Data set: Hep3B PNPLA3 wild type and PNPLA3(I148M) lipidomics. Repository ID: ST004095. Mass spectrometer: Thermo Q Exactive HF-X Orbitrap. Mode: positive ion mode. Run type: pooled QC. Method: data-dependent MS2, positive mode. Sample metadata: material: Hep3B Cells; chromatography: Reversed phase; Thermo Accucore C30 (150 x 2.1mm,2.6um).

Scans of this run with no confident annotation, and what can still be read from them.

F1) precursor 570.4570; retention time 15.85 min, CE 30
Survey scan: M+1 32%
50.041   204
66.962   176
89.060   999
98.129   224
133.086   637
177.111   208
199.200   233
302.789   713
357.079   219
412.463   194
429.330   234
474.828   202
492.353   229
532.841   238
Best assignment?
Tentative composition C29H64NO9+. This spectrum alone may not be enough to confirm it. Some main peaks are unassigned, so the spectrum may be mixed.

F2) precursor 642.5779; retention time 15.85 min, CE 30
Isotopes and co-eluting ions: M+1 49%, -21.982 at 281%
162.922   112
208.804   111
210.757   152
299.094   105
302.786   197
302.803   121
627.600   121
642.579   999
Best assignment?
Reads as inorganic or metal-containing ion. Confidence 0.65.

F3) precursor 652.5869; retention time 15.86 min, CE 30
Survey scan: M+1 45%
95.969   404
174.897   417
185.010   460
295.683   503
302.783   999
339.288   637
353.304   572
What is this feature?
Tentative composition C40H78NO5+. Some main peaks are unassigned, so the spectrum may be mixed.
